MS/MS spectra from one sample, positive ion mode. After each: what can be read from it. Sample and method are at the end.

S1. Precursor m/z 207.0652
89.039=24 [C7H5+] 91.055=67 [C7H7+ benzyl/tropylium] 104.027=14 [C7H4O+•] 117.034=12 [C8H5O+ loss of C3H6O3] 118.041=24 [C8H6O+•] 119.049=84 [C8H7O+ loss of C3H4O3] 121.027=22 132.021=34 135.044=37 [C8H7O2+ loss of C3H4O2] 136.054=28 146.038=22 147.043=100 [C9H7O2+ coumaroyl acylium] 149.022=74 [C8H5O3+ loss of C3H6O] 150.029=12 157.040=16 164.046=13 175.040=17 [C10H7O3+ loss of CH4O] 179.069=22
-> [M+H-H2O]+ of C11H12O5, probably Sinapic acid, COc1cc(C=CC(=O)O)cc(OC)c1O. Confidence 0.82. It comes off at 3.5 min.
Structure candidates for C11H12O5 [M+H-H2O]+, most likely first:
Sinapic acid, COc1cc(C=CC(=O)O)cc(OC)c1O 82%
none of these 18%

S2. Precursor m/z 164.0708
91.055=17 [C7H7+ loss of C2H3NO2] 103.052=3 109.066=4 117.058=6 118.064=13 119.048=11 121.063=8 133.075=4 134.059=4 [C8H8NO+ loss of CH2O] 137.060=42 [C8H9O2+ loss of HCN] 138.062=7 145.075=5 146.060=11 [C9H8NO+ loss of H2O] 147.044=22 [C9H7O2+ loss of NH3] 147.067=6 149.047=72 [C8H7NO2+•] 162.055=13 164.071=100 [C9H10NO2+ precursor]
-> Ion C9H10NO2+, likely [M+H]+ of C9H9NO2; structure open. Confidence 0.84. It comes off at 0.4 min.
Structure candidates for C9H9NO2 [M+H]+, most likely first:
3,4-dihydroisoquinoline-6,7-diol, Oc1cc2c(cc1O)CCN=C2 28%
3,4-dihydroisoquinoline-7,8-diol, Oc1ccc2c(c1O)C=NCC2 6%
none of these 66%

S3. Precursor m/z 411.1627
98.977=3 131.086=4 [C10H11+] 149.097=2 158.994=2 177.010=2 203.052=42 [C6H12NaO6+] 204.053=3 209.116=2 [C12H17O3+] 231.098=12 249.112=6 [C14H17O4+] 265.076=3 283.086=6 284.088=2 301.093=1 307.081=2 325.096=4 409.112=3 411.163=100 [C18H28NaO9+ precursor]
-> Ion C18H28NaO9+, likely [M+Na]+ of C18H28O9; structure open. This scan alone may not settle the call. Confidence 0.81. It comes off at 2.9 min.

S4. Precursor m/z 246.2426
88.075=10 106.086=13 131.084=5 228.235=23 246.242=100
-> The ion is C14H32NO2+. This scan alone may not settle the call. It comes off at 5.1 min.

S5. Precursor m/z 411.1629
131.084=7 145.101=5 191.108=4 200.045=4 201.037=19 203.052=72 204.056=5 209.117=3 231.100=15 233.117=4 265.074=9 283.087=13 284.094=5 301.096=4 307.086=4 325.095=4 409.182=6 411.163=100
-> Precursor loses C6H12O6 to 231.100. By mass alone: 145.101 C11H13+. It comes off at 3.4 min.

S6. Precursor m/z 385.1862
85.029=4 [C4H5O2+] 119.087=3 121.103=7 127.039=5 [C6H7O3+] 133.100=3 137.095=12 [C9H13O+] 145.101=3 149.093=5 152.077=3 163.113=4 [C11H15O+] 179.106=12 [C11H15O2+] 205.121=46 [C13H17O2+] 206.126=6 207.064=3 207.131=6 223.133=100 [C13H19O3+] 224.135=17 385.181=3
-> Ion C19H29O8+, likely [M+H]+ of C19H28O8; structure open. This scan alone may not settle the call. Confidence 0.91. It comes off at 3.6 min.
Structure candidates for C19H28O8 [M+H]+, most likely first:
CC1=CC(=O)CC(C)(C)C1C=CC(=O)COC1OC(CO)C(O)C(O)C1O (in silico) 9%
Excoecarioside B, CC1C=CC2(O1)C(COC1OC(CO)C(O)C(O)C1O)=CC(=O)CC2(C)C 6%
none of these 85%

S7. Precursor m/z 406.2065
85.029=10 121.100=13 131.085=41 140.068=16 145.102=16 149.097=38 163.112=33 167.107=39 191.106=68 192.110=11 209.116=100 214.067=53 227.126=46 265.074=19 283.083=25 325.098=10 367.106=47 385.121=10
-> Best ion formula, uncertain: C18H32NO9+. This ion alone may not settle the call. It comes off at 3.2 min.

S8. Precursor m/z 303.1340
80.051=3 119.050=4 123.045=3 135.045=3 137.058=12 138.063=2 150.054=5 187.077=3 201.091=10 [C13H13O2+] 229.087=10 [C14H13O3+ loss of C2H6N2O] 286.107=100 [C16H16NO4+ loss of NH3] 287.110=16 288.112=2
-> Tentatively Aspergillspin B, OCC(O)C(O)CC(O)c1nccc2c1[nH]c1ccccc12 (C16H18N2O4, [M+H]+). Likely class: Harmala alkaloids. This scan alone may not settle the call. Confidence 0.56. It comes off at 2.1 min.
Structure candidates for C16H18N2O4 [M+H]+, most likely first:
Aspergillspin B, OCC(O)C(O)CC(O)c1nccc2c1[nH]c1ccccc12 56%
none of these 44%

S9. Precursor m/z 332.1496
105.035=2 117.035=3 123.041=2 145.028=8 [C9H5O2+] 149.060=19 [C9H9O2+] 177.057=11 [C13H7N+•] 237.028=4 251.071=2 286.059=3 286.107=100 [C16H16NO4+ loss of C2H6O] 287.110=16
-> Ion C18H22NO5+, likely [M+H]+ of C18H21NO5; structure open. Confidence 0.80. It comes off at 3.0 min.

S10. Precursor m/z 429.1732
208.096=4 267.059=2 267.120=100 [C12H20NaO5+] 268.126=15 313.075=3 429.174=12 [C18H30NaO10+ precursor]
-> Ion C18H30NaO10+, likely [M+Na]+ of C18H30O10; structure open. This scan alone may not settle the call. Confidence 0.89. It comes off at 3.8 min.

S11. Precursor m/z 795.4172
141.018=30 [C6H5O4+] 159.029=22 [C6H7O5+] 177.039=8 [C6H9O6+] 189.164=9 [C14H21+] 191.180=58 [C14H23+] 192.184=9 203.180=42 [C15H23+] 204.182=7 205.195=15 [C15H25+] 217.035=7 [C8H9O7+] 245.029=9 [C9H9O8+] 247.170=10 [C16H23O2+] 249.185=23 [C16H25O2+] 263.040=13 [C9H11O9+] 281.050=6 [C9H13O10+] 393.352=16 [C29H45+] 439.357=100 [C30H47O2+] 440.360=35
-> Tentatively Betavulgaroside IV, CC1(C)CCC2(C(=O)O)CCC3(C)C(=CCC4C5(C)CCC(OC6OC(C(=O)O)C(O)C(OC(OCC(=O)O)C(O)C(=O)O)C6O)C(C)(C)C5CCC43C)C2C1 or a related isomer (C41H62O15, [M+H]+). Confidence 0.51. It comes off at 5.5 min.
Structure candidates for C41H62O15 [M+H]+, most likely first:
Betavulgaroside IV, CC1(C)CCC2(C(=O)O)CCC3(C)C(=CCC4C5(C)CCC(OC6OC(C(=O)O)C(O)C(OC(OCC(=O)O)C(O)C(=O)O)C6O)C(C)(C)C5CCC43C)C2C1 51%
none of these 49%

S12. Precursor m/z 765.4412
141.017=13 [C6H5O4+] 159.028=6 [C6H7O5+] 189.164=13 [C14H21+] 191.180=87 [C14H23+] 192.183=10 203.179=55 [C15H23+] 204.183=10 205.196=22 [C15H25+] 221.185=6 235.171=9 247.171=10 249.184=42 [C16H25O2+] 250.189=7 393.353=17 [C29H45+] 411.365=6 439.357=100 [C30H47O2+] 440.362=43 441.363=9
-> Tentatively CC1(C)CCC2(C(=O)O)CCC3(C)C(=CCC4C5(C)CCC(OC6OC(C(=O)O)C(O)C(O)C6OC6OCC(O)C(O)C6O)C(C)(C)C5CCC43C)C2C1 or a related isomer (C41H64O13, [M+H]+). Confidence 0.52. It comes off at 5.4 min.
Structure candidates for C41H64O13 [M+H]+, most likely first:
Momordin Ic, CC1(C)CCC2(C(=O)O)CCC3(C)C(=CCC4C5(C)CCC(OC6OC(C(=O)O)C(O)C(OC7OCC(O)C(O)C7O)C6O)C(C)(C)C5CCC43C)C2C1 26%
Narcissiflorine, CC1(C)CCC2(C(=O)O)CCC3(C)C(=CCC4C5(C)CCC(OC6OC(C(=O)O)C(OC7OC(CO)C(O)C7O)C(O)C6O)C(C)(C)C5CCC43C)C2C1 22%
CC1(C)CCC2(C(=O)O)CCC3(C)C(=CCC4C5(C)CCC(OC6OC(C(=O)O)C(O)C(O)C6OC6OCC(O)C(O)C6O)C(C)(C)C5CCC43C)C2C1 5%
none of these 47%

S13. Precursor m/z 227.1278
79.055=20 91.055=49 93.070=24 [C7H9+] 105.070=26 [C8H9+] 107.050=21 [C7H7O+] 107.086=51 [C8H11+] 119.049=26 [C8H7O+] 119.087=16 121.064=23 [C8H9O+] 121.101=21 [C9H13+] 131.085=97 [C10H11+ loss of C2H8O4] 145.101=43 [C11H13+ loss of CH6O4] 147.043=40 147.080=20 [C10H11O+ loss of C2H8O3] 149.024=25 149.095=100 163.112=22 [C11H15O+ loss of CH2O2 + H2O] 192.042=24
-> The ion is C12H19O4+. Confidence 1.00. It comes off at 3.2 min.

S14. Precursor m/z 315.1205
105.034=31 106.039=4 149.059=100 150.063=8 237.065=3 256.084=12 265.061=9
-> No confident match or formula. It comes off at 1.4 min.

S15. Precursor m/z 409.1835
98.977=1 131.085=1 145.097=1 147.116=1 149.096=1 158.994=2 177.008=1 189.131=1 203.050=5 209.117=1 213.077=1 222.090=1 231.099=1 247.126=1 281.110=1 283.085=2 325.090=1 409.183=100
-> Ion C19H30NaO8+, likely [M+Na]+ of C19H30O8; structure open. It comes off at 3.1 min.

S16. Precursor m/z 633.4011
147.117=8 [C11H15+] 163.145=17 189.165=32 190.170=10 191.179=100 [C14H23+] 192.184=17 201.164=9 [C15H21+] 203.179=74 [C15H23+] 204.181=18 205.195=18 [C15H25+] 217.194=15 [C16H25+] 221.190=11 [C15H25O+] 235.169=9 [C15H23O2+] 247.168=15 249.185=28 [C16H25O2+] 393.352=10 [C29H45+] 439.356=60 [C30H47O2+] 440.356=21
-> Likely Calenduloside E, CC1(C)CCC2(C(=O)O)CCC3(C)C(=CCC4C5(C)CCC(OC6OC(C(=O)O)C(O)C(O)C6O)C(C)(C)C5CCC43C)C2C1 or a close isomer (C36H56O9, [M+H]+). Confidence 0.79. It comes off at 5.4 min.
Structure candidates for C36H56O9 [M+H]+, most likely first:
Calenduloside E, CC1(C)CCC2(C(=O)O)CCC3(C)C(=CCC4C5(C)CCC(OC6OC(C(=O)O)C(O)C(O)C6O)C(C)(C)C5CCC43C)C2C1 79%
CC1CCC2(C(=O)O)CCC3(C)C(=CCC4C5(C)CCC(OC(=O)C(O)C(O)C(O)C(O)C=O)C(C)(C)C5CCC43C)C2C1C 4%
none of these 17%

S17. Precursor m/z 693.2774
136.076=11 [C8H10NO+] 204.067=22 207.065=14 [C11H11O4+] 269.128=100 [C16H17N2O2+] 270.128=13 287.137=84 [C13H21NO6+•] 288.143=22 [C13H22NO6+] 301.119=20 [C16H17N2O4+] 315.137=16 [C20H17N3O+•] 319.128=38 [C16H19N2O5+] 320.131=12 325.121=14 329.114=20 [C17H17N2O5+] 357.113=28 361.139=16 [C18H21N2O6+] 389.132=32 [C16H23NO10+•] 643.242=13 [C34H35N4O9+ loss of CH6O2] 675.265=18 [C35H39N4O10+ loss of H2O]
-> Ion C35H41N4O11+, likely [M+H]+ of C35H40N4O11; structure open. Confidence 0.76. It comes off at 4.2 min.

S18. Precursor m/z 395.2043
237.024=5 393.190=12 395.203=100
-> The ion is C19H32NaO7+. This ion alone may not settle the call. It comes off at 4.1 min.

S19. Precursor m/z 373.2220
95.085=12 [C7H11+] 107.086=16 [C8H11+] 109.101=53 [C8H13+] 119.084=10 121.099=9 123.079=10 133.101=43 [C10H13+] 135.118=100 [C10H15+] 137.095=32 149.131=15 151.111=13 [C10H15O+] 151.149=17 [C11H19+] 153.126=12 165.164=12 [C12H21+] 175.148=38 [C13H19+] 193.159=81 [C13H21O+] 211.168=56 212.176=9
-> Ion C19H33O7+, likely [M+H]+ of C19H32O7; structure open. This scan alone may not settle the call. Confidence 0.87. It comes off at 4.1 min.

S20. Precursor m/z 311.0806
92.050=17 [C6H6N+ from *c1ccc(N)cc1] 108.045=36 [C6H6NO+] 110.061=4 125.058=3 127.051=4 141.053=4 154.061=11 [C6H8N3O2+ from *Nc1cc(OC)nc(OC)n1] 155.069=7 156.012=40 [C6H6NO2S+ from *S(=O)(=O)c1ccc(N)cc1] 156.077=100 [C6H10N3O2+ from *Nc1cc(OC)nc(OC)n1] 157.014=2 157.079=6 173.058=9 218.022=8 230.079=5 245.103=12 [C12H13N4O2+ loss of H2O2S] 311.080=18 [C12H15N4O4S+ precursor]
-> [M+H]+ of C12H14N4O4S, probably Sulfadimethoxine, COc1cc(NS(=O)(=O)c2ccc(N)cc2)nc(OC)n1. Confidence 0.79. It comes off at 4.4 min.
Structure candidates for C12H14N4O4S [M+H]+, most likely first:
Sulfadimethoxine, COc1cc(NS(=O)(=O)c2ccc(N)cc2)nc(OC)n1 79%
sulphamoprine, COc1cc(OC)nc(NS(=O)(=O)c2ccc(N)cc2)n1 9%
Sulfadoxine, COc1ncnc(NS(=O)(=O)c2ccc(N)cc2)c1OC 5%
none of these 7%

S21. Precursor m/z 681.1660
271.060=18 [C15H11O5+] 283.061=9 295.060=22 [C17H11O5+] 313.071=100 [C17H13O6+] 314.074=20 337.071=13 [C19H13O6+] 338.072=4 379.082=8 [C21H15O7+] 397.091=5 [C21H17O8+] 439.103=11 [C23H19O9+] 457.112=10 [C23H21O10+] 475.123=14 [C23H23O11+] 483.089=10 501.103=18 [C24H21O12+] 502.103=5 519.114=63 [C24H23O13+] 520.117=21 681.165=10 [C30H33O18+ precursor]
-> Tentatively O=C(O)CC(=O)OCC1OC(c2c(O)cc(O)c3c(=O)cc(-c4ccc(O)cc4)oc23)C(OC2OC(CO)C(O)C(O)C2O)C(O)C1O or a related isomer (C30H32O18, [M+H]+). Confidence 0.51. It comes off at 3.9 min.
Structure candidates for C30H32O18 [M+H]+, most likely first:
O=C(O)CC(=O)OCC1OC(c2c(O)cc(O)c3c(=O)cc(-c4ccc(O)cc4)oc23)C(OC2OC(CO)C(O)C(O)C2O)C(O)C1O 42%
none of these 58%

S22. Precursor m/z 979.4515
175.148=4 [C13H19+] 191.180=8 [C14H23+] 203.017=10 [C5H8NaO7+] 203.179=5 [C15H23+] 205.195=6 [C15H25+] 247.168=5 361.037=81 [C11H14NaO12+] 362.040=10 379.048=5 [C11H16NaO13+] 393.351=5 [C29H45+] 413.024=4 439.358=21 [C30H47O2+] 440.361=12 [C28H49NaO2+•] 441.365=3 641.402=13 [C36H58NaO8+] 642.407=5 977.433=6 979.453=100 [C47H72NaO20+ precursor]
-> Likely Betavulgaroside III, CC1(C)CCC2(C(=O)OC3OC(CO)C(O)C(O)C3O)CCC3(C)C(=CCC4C5(C)CCC(OC6OC(C(=O)O)C(O)C(OC(OCC(=O)O)C(O)C(=O)O)C6O)C(C)(C)C5CCC43C)C2C1 or a close isomer (C47H72O20, [M+Na]+). Confidence 0.75. It comes off at 5.5 min.
Structure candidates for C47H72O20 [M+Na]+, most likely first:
Betavulgaroside III, CC1(C)CCC2(C(=O)OC3OC(CO)C(O)C(O)C3O)CCC3(C)C(=CCC4C5(C)CCC(OC6OC(C(=O)O)C(O)C(OC(OCC(=O)O)C(O)C(=O)O)C6O)C(C)(C)C5CCC43C)C2C1 75%
none of these 25%

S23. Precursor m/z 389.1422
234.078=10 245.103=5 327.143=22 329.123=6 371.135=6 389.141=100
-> Best ion formula, uncertain: C15H26NaO10+. It comes off at 2.8 min.

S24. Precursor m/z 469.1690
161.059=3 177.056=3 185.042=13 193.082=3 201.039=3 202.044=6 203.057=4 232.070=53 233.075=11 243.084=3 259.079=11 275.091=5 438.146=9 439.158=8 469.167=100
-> Best ion formula, uncertain: C20H30NaO11+. This ion alone may not settle the call. It comes off at 3.3 min.

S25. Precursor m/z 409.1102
131.085=10 [C10H11+] 147.117=9 [C11H15+] 149.096=9 [C10H13O+] 175.040=14 185.040=15 191.106=11 [C12H15O2+] 203.051=26 207.065=16 [C11H11O4+] 209.118=16 [C12H17O3+] 222.047=9 231.098=10 [C12H16NaO3+] 246.050=12 [C11H11NaO5+•] 247.057=80 [C11H12NaO5+] 248.059=8 265.073=16 283.086=19 299.044=21 409.110=100 [C17H22NaO10+ precursor]
-> Ion C17H22NaO10+, likely [M+Na]+ of C17H22O10; structure open. Confidence 0.75. It comes off at 3.2 min.

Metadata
Source given for the study: food metagenome
Mass spectrometer: maXis
Preparation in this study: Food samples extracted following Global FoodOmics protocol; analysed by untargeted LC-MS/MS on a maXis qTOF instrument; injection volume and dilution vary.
Method: dilution 1x
Material: red chard
Dataset: GFOP - subsets - Qemistree
Keywords: food, global foodomics
